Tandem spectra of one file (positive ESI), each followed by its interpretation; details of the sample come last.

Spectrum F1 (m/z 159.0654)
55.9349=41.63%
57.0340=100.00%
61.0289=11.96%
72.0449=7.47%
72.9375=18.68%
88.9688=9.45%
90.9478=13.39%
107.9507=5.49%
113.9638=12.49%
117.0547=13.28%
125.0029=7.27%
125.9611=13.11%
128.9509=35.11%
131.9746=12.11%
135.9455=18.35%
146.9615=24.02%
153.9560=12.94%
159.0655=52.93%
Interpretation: Ion formula probably C7H11O4+. Possibly formed in the source. Observed at 0.0 min.

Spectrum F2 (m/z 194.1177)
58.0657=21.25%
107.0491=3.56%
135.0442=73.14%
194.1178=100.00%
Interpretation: Tentatively (4-carboxyphenyl)methyl-trimethylazanium, C[N+](C)(C)Cc1ccc(C(=O)O)cc1 (C11H16NO2, [M]+). Observed at 0.0 min.
Peaks:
  194.1178 precursor
  135.0442 C8H7O2+ (C3H9N lost)
  107.0491 C7H7O+ (C4H9NO lost)
  58.0657 C3H8N+
Candidates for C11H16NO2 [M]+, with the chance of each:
  (4-carboxyphenyl)methyl-trimethylazanium, C[N+](C)(C)Cc1ccc(C(=O)O)cc1, p=58%
  (3-carboxyphenyl)methyl-trimethylazanium, C[N+](C)(C)Cc1cccc(C(=O)O)c1, p=6%
  something else, p=36%

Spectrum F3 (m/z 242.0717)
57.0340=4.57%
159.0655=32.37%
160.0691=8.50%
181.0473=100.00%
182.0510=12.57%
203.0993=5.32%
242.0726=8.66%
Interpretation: Likely triacetin, CC(=O)OCC(COC(C)=O)OC(C)=O (C9H14O6, [M+Na]+). Likely class: Glycerolipids. The selected precursor is its M+1 isotope peak. Observed at 0.1 min.

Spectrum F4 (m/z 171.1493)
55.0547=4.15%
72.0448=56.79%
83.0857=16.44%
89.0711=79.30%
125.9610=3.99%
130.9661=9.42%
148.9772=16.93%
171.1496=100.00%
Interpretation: Tentatively 3-Cyclohexyl-1,1-dimethylurea, CN(C)C(=O)NC1CCCCC1 (C9H18N2O, [M+H]+). Observed at 0.1 min.
Peaks:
  171.1496 precursor
  89.0711 C3H9N2O+ (C6H10 lost)
  83.0857 C6H11+ (C3H8N2O lost)
  72.0448 C3H6NO+ (C6H13N lost)
  55.0547 C4H7+
Candidates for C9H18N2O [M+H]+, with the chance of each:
  3-Cyclohexyl-1,1-dimethylurea, CN(C)C(=O)NC1CCCCC1, p=58%
  something else, p=42%

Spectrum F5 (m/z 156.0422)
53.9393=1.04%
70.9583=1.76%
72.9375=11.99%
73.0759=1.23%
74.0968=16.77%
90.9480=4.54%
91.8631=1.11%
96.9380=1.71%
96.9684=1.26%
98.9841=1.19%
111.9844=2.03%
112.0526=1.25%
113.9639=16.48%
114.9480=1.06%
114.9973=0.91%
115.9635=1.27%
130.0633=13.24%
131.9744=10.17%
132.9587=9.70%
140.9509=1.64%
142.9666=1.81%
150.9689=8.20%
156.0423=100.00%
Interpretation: Reads as inorganic or metal-containing ion. This scan alone may not settle the call. Observed at 0.1 min.

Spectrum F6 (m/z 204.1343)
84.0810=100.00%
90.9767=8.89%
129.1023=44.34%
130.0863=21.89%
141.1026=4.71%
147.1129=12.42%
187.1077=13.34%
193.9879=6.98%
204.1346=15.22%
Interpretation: [M+H]+ of C8H17N3O3; a weak lead is GK dipeptide, NCCCCC(NC(=O)CN)C(=O)O or something close to it. Likely class: Carboxylic acids and derivatives. Observed at 0.2 min.
Peaks:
  204.1346 precursor
  187.1077 C8H15N2O3+ (NH3 lost)
  147.1129 C6H15N2O2+ (C2H3NO lost)
  141.1026 C7H13N2O+ (CH5NO2 lost)
  130.0863 C6H12NO2+ (C2H6N2O lost)
  129.1023 C6H13N2O+ (C2H5NO2 lost)
  84.0810 C5H10N+
Candidates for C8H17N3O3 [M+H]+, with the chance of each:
  GK dipeptide, NCCCCC(NC(=O)CN)C(=O)O, p=51%
  lysylglycine, NCCCCC(N)C(=O)NCC(=O)O, p=10%
  something else, p=39%

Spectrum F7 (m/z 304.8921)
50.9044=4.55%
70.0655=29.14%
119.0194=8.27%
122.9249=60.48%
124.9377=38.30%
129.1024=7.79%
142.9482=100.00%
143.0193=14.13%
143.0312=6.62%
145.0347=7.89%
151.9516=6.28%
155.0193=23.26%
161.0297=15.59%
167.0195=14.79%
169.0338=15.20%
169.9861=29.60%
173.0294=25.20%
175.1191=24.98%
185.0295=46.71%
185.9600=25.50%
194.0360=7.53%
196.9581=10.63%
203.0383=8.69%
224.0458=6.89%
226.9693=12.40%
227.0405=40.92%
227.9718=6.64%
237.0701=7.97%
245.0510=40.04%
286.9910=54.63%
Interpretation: Reads as inorganic or metal-containing ion. This scan alone may not settle the call. Observed at 0.2 min.

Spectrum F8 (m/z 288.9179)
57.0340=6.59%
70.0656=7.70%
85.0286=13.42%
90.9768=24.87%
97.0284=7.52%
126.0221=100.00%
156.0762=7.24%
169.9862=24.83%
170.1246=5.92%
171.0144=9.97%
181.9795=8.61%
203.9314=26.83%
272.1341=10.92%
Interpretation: Reads as inorganic or metal-containing ion. This scan alone may not settle the call. Observed at 0.2 min.

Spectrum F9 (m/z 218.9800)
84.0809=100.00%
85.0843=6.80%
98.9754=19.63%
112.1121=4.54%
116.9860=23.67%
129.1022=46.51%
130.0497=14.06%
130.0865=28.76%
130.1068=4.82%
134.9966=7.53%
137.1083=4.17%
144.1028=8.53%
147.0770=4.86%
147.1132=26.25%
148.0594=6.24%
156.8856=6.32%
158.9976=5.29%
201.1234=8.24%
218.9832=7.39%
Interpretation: Reads as inorganic or metal-containing ion. This scan alone may not settle the call. Observed at 0.2 min.

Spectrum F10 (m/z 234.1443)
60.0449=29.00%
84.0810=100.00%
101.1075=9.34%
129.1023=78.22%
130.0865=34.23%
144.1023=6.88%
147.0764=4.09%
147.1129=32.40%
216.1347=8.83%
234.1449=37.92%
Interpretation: Likely Seryl-lysine, NCCCCC(NC(=O)C(N)CO)C(=O)O or a close isomer (C9H19N3O4, [M+H]+). Likely class: Carboxylic acids and derivatives. Observed at 0.2 min.
Peaks:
  234.1449 precursor
  216.1347 C9H18N3O3+ (H2O lost)
  147.1129 C6H15N2O2+ (C3H5NO2 lost)
  147.0764 C5H11N2O3+ (C4H9NO lost)
  144.1023 C7H14NO2+ (C2H6N2O2 lost)
  130.0865 C6H12NO2+
  129.1023 C6H13N2O+
  101.1075 C5H13N2+
  84.0810 C5H10N+
  60.0449 C2H6NO+
Candidates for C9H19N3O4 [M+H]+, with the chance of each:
  Seryl-lysine, NCCCCC(NC(=O)C(N)CO)C(=O)O, p=77%
  something else, p=23%

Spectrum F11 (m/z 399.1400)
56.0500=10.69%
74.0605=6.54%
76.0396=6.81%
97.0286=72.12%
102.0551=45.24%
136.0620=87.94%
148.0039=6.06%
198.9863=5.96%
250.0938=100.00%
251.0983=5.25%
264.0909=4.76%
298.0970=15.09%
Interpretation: By mass alone: 136.0620 C5H6N5+, 102.0551 C4H8NO2+, 97.0286 C5H5O2+, 76.0396 C2H6NO2+, 74.0605 C3H8NO+, 56.0500 C3H6N+. Observed at 0.3 min.

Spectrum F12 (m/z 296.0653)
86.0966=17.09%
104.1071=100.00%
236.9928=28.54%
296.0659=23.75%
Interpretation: Likely Glycero-3-phosphocholine, C[N+](C)(C)CCOP(=O)([O-])OCC(O)CO (C8H20NO6P, [M+K]+). Likely class: Glycerophospholipids. Observed at 0.3 min.
Peaks:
  296.0659 precursor
  236.9928 C5H11KO6P+ (piece *CCOP(=O)([O-])OCC(O)CO)
  104.1071 C5H14NO+ choline
  86.0966 C5H12N+
Candidates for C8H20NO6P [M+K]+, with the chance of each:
  Glycero-3-phosphocholine, C[N+](C)(C)CCOP(=O)([O-])OCC(O)CO, p=87%
  something else, p=13%

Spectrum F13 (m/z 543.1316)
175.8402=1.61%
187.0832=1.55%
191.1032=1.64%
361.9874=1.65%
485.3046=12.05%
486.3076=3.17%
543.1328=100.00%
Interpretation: Composition C21H28NaO15+; not identified further. This scan alone may not settle the call. Observed at 0.3 min.

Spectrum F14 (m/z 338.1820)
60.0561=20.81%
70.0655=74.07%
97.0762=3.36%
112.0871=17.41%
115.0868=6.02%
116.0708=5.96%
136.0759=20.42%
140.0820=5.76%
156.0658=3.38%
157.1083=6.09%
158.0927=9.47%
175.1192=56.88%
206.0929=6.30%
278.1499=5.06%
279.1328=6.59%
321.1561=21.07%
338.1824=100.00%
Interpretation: [M+H]+ of C15H23N5O4; a weak lead is Arginyltyrosine, N=C(N)NCCCC(N)C(=O)NC(Cc1ccc(O)cc1)C(=O)O or something close to it. Likely class: Carboxylic acids and derivatives. Observed at 0.3 min.
Peaks:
  338.1824 precursor
  321.1561 C15H21N4O4+ (NH3 lost)
  278.1499 C14H20N3O3+ (CH4N2O lost)
  206.0929 C10H12N3O2+
  175.1192 C6H15N4O2+
  158.0927 C6H12N3O2+
  157.1083 C6H13N4O+
  156.0658 C7H10NO3+
  140.0820 C6H10N3O+
  136.0759 C8H10NO+
  116.0708 C5H10NO2+
  115.0868 C5H11N2O+
  112.0871 C5H10N3+
  97.0762 C5H9N2+
  70.0655 C4H8N+
Candidates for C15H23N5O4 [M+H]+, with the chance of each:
  Arginyltyrosine, N=C(N)NCCCC(N)C(=O)NC(Cc1ccc(O)cc1)C(=O)O, p=25%
  Kyotorphin, N=C(N)NCCCC(NC(=O)C(N)Cc1ccc(O)cc1)C(=O)O, p=10%
  something else, p=65%

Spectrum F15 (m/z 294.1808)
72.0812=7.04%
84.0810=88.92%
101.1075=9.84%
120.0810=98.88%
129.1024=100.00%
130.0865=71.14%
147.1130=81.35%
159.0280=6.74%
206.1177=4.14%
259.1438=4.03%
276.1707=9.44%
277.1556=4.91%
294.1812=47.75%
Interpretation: Likely phenylalanyllysine, NCCCCC(NC(=O)C(N)Cc1ccccc1)C(=O)O or a close isomer (C15H23N3O3, [M+H]+). Likely class: Carboxylic acids and derivatives. Observed at 0.4 min.
Peaks:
  294.1812 precursor
  277.1556 C15H21N2O3+ (NH3 lost)
  276.1707 C15H22N3O2+ (H2O lost)
  259.1438 C15H19N2O2+ (H2O + NH3 lost)
  206.1177 C12H16NO2+ (C3H8N2O lost)
  147.1130 C6H15N2O2+
  130.0865 C6H12NO2+
  129.1024 C6H13N2O+
  120.0810 C8H10N+
  101.1075 C5H13N2+
  84.0810 C5H10N+
  72.0812 C4H10N+
Candidates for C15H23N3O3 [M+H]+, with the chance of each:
  phenylalanyllysine, NCCCCC(NC(=O)C(N)Cc1ccccc1)C(=O)O, p=73%
  something else, p=27%

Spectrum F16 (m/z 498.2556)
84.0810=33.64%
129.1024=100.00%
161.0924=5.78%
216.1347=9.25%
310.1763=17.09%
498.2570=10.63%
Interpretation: [M+H]+ of C22H35N5O8; a weak lead is CC(O)C(N)C(=O)NC(CO)C(=O)NC(CCCCN)C(=O)NC(Cc1ccc(O)cc1)C(=O)O or something close to it. Likely class: Polypeptides. Observed at 0.4 min.
Peaks:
  498.2570 precursor
  310.1763 C15H24N3O4+
  216.1347 C9H18N3O3+
  161.0924 C6H13N2O3+
  129.1024 C6H13N2O+
  84.0810 C5H10N+
Candidates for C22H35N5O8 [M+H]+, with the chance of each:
  CC(O)C(N)C(=O)NC(CO)C(=O)NC(CCCCN)C(=O)NC(Cc1ccc(O)cc1)C(=O)O, p=23%
  CC(O)C(NC(=O)C(N)CO)C(=O)NC(CCCCN)C(=O)NC(Cc1ccc(O)cc1)C(=O)O (in silico), p=8%
  something else, p=69%

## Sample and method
Organism: Mus musculus
Instrument: Q Exactive
This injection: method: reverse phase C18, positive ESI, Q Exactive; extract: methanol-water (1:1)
Dataset: ABX 3D Mouse Plates 1-16
